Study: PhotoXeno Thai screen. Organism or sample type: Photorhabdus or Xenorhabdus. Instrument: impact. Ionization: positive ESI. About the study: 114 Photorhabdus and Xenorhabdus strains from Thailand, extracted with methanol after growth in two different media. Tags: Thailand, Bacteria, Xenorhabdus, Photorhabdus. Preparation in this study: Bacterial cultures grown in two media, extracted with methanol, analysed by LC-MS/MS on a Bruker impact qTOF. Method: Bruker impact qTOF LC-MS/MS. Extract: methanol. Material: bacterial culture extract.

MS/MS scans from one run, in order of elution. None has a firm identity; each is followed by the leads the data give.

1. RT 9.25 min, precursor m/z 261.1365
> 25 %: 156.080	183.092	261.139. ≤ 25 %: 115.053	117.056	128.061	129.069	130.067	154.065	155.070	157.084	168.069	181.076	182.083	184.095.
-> [M+H]+ of C18H16N2; a weak lead is 2,5-dibenzylpyrazine, c1ccc(Cc2cnc(Cc3ccccc3)cn2)cc1 or something close to it.
Possible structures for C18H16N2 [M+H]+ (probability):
37% 2,5-dibenzylpyrazine, c1ccc(Cc2cnc(Cc3ccccc3)cn2)cc1
4% 4,6-dibenzylpyrimidine, c1ccc(Cc2cc(Cc3ccccc3)ncn2)cc1
59% something else
Peak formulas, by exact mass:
261.139: precursor
183.092: C12H11N2+ (loss of C6H6)
156.080: C11H10N+
154.065: C11H8N+
129.069: C10H9+

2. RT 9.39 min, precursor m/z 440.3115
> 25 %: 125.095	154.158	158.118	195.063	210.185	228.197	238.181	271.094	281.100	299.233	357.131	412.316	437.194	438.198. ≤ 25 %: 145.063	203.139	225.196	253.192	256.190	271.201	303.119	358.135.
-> C23H42N3O5+; most likely C23H41N3O5 as [M+H]+. No structure assigned.
Peak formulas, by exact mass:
412.316: C22H42N3O4+ (loss of CO)
271.201: C14H27N2O3+
256.190: C14H26NO3+
238.181: C14H24NO2+
225.196: C13H25N2O+
210.185: C13H24NO+
203.139: C9H19N2O3+
195.063: C10H11O4+
158.118: C8H16NO2+
154.158: C10H20N+
145.063: C10H9O+
125.095: C8H13O+

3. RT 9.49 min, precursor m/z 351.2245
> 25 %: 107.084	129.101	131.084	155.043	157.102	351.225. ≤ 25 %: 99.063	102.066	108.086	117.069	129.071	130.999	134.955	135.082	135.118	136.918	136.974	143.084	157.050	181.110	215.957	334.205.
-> The ion is C17H32N2NaO4+. Another ion of the same compound would help confirm this.

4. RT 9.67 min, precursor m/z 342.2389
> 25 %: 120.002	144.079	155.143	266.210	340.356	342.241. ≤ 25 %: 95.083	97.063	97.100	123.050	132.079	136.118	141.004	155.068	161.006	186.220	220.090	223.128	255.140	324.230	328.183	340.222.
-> The ion is C20H33NNaO2+. Another ion of the same compound would help confirm this.

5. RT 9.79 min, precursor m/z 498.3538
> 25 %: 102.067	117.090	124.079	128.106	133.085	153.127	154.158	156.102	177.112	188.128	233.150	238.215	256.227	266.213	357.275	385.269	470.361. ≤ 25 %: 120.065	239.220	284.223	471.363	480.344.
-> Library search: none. Formula: undetermined. Mass differences fit H2O to 480.344, CO to 470.361. Small ions: 154.158 C10H20N+.

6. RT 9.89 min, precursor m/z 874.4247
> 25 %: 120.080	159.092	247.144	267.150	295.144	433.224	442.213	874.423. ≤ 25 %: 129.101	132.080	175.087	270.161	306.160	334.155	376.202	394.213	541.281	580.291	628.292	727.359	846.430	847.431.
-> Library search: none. Formula: undetermined. Mass differences fit CO to 846.430.

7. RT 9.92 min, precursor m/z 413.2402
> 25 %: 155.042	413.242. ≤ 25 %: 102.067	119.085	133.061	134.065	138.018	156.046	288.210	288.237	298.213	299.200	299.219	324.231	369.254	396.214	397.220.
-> Ion formula probably C22H34N2NaO4+. Likely class: Carboxylic acids and derivatives.
Peak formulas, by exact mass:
413.242: precursor
396.214: C22H31NNaO4+ (loss of NH3)
138.018: C6H4NO3+
119.085: C9H11+

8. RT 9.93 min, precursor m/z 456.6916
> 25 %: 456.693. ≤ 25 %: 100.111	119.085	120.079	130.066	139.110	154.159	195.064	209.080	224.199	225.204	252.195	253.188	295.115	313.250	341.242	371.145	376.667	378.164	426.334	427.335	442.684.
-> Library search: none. Formula: undetermined. Small ions: 154.159 C10H20N+, 100.111 C6H14N+.

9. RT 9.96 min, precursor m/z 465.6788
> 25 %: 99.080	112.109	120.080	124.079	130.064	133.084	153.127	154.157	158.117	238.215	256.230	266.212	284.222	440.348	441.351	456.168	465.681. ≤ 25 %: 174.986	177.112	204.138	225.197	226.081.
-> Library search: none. Formula: undetermined. Small ions: 154.157 C10H20N+.

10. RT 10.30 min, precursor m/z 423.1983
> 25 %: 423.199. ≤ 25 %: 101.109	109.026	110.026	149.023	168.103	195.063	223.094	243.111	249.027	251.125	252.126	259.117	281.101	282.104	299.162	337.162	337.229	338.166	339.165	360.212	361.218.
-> Ion formula probably C20H32NaO8+. A better scan would help confirm this.
Peak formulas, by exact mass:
423.199: precursor
149.023: C8H5O3+

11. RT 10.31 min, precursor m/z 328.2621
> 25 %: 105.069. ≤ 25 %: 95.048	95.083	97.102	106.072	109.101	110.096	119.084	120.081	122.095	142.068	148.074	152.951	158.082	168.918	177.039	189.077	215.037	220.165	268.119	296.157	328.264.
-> Ion formula probably C22H34NO+.
Peak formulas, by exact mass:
328.264: precursor
220.165: C14H22NO+
148.074: C9H10NO+
122.095: C8H12N+
120.081: C8H10N+
119.084: C9H11+
110.096: C7H12N+
109.101: C8H13+
105.069: C8H9+
97.102: C7H13+
95.083: C7H11+
95.048: C6H7O+

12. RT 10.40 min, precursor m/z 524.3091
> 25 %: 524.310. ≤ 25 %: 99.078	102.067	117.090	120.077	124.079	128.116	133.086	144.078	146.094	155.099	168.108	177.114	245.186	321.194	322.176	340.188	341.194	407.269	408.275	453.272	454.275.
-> C28H43N3NaO5+; most likely C28H43N3O5 as [M+Na]+. No structure assigned. Another ion of the same compound would help confirm this.
Peak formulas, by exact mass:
524.310: precursor
168.108: C6H15N3NaO+
128.116: C6H14N3+
117.090: C6H13O2+

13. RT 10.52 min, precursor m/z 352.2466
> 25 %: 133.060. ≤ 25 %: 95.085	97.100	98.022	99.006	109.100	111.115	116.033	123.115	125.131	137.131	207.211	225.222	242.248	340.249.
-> Ion formula probably C20H34NO4+. A better scan would help confirm this. Much of the strong signal is not assigned to this ion.

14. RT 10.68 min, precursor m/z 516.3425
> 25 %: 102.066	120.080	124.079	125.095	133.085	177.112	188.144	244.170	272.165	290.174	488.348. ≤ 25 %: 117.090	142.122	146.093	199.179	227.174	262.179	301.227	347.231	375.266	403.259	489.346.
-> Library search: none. Formula: undetermined. Mass differences fit CO to 488.348.

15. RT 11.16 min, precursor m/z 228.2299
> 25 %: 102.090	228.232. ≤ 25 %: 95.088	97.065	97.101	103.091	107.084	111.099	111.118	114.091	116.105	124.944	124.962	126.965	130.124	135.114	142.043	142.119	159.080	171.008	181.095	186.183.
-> Ion formula probably C14H30NO+.
Possible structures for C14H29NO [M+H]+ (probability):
23% NN-Dimethyllauramide, CCCCCCCCCCCC(=O)N(C)C
4% Tetradecanamide, CCCCCCCCCCCCCC(N)=O
73% something else
Peak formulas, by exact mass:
228.232: precursor
186.183: C11H24NO+ (loss of C3H6)
116.105: C6H14NO+
114.091: C6H12NO+
107.084: C8H11+
102.090: C5H12NO+
97.101: C7H13+
97.065: C6H9O+

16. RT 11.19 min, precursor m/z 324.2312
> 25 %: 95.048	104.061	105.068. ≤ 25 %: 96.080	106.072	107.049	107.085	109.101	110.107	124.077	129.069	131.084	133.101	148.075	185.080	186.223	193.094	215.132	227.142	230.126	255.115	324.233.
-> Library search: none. Tentative formulas, best first: C22H30NO+ 0.68; C19H34NOS+ 0.13. The first would be C22H29NO as [M+H]+. Under C22H30NO+: fragment formulas: 227.142 C16H19O+, 148.075 C9H10NO+, 133.101 C10H13+, 131.084 C10H11+, 129.069 C10H9+, 124.077 C7H10NO+, 109.101 C8H13+, 107.085 C8H11+, 107.049 C7H7O+, 105.068 C8H9+, 96.080 C6H10N+, 95.048 C6H7O+.

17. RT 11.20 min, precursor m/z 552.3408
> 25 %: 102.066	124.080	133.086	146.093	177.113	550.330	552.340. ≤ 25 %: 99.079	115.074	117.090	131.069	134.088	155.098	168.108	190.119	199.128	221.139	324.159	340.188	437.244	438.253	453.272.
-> C30H47N3NaO5+; most likely C30H47N3O5 as [M+Na]+. No structure assigned. Another ion of the same compound would help confirm this.
Peak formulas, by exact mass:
552.340: precursor
324.159: C20H22NO3+
199.128: C9H20NaO3+
168.108: C6H15N3NaO+
131.069: C6H11O3+
117.090: C6H13O2+
115.074: C6H11O2+
102.066: C3H8N3O+
99.079: C6H11O+

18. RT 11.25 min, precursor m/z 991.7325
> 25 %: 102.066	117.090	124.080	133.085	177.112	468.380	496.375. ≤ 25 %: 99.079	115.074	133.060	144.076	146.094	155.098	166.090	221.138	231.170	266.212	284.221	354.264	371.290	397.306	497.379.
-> [2M+H]+ of C27H49N3O5; a weak lead is Xefoampeptide B, CCCCCCCC1CC(=O)NC(CC(C)C)C(=O)NC(CC(C)C)C(=O)NC(C(C)C)C(=O)O1 or something close to it. Another ion of the same compound would help confirm this.
Peak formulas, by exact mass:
284.221: C16H30NO3+
266.212: C16H28NO2+
146.094: C10H12N+
133.060: C4H9N2O3+
117.090: C6H13O2+
115.074: C6H11O2+
102.066: C3H8N3O+
99.079: C6H11O+

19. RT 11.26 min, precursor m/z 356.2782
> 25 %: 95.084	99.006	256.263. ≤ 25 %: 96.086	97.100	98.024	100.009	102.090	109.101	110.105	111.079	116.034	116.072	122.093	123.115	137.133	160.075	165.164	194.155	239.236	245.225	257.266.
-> Ion formula probably C20H38NO4+.
Peak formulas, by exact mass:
256.263: C16H34NO+
245.225: C18H29+
239.236: C16H31O+
165.164: C12H21+
160.075: C10H10NO+
137.133: C10H17+
123.115: C9H15+
116.072: C5H10NO2+
116.034: C4H6NO3+
111.079: C7H11O+
109.101: C8H13+
102.090: C5H12NO+
99.006: C4H3O3+
98.024: C4H4NO2+
97.100: C7H13+
95.084: C7H11+

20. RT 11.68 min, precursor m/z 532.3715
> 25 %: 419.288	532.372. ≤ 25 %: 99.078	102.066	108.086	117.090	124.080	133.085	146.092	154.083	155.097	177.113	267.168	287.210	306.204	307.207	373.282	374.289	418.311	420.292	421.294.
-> C28H51N3NaO5+; most likely C28H51N3O5 as [M+Na]+. No structure assigned. A better scan would help confirm this.
Peak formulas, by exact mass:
532.372: precursor
117.090: C6H13O2+
102.066: C3H8N3O+

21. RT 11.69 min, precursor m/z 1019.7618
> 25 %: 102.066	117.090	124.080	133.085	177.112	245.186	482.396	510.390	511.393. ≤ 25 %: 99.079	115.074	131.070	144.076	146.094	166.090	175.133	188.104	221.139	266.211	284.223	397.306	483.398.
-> C56H103N6O10+; most likely C28H51N3O5 as [2M+H]+. No structure assigned. Another ion of the same compound would help confirm this.
Peak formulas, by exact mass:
266.211: C16H28NO2+
175.133: C9H19O3+
146.094: C10H12N+
131.070: C6H11O3+
117.090: C6H13O2+
115.074: C6H11O2+
102.066: C3H8N3O+
99.079: C6H11O+
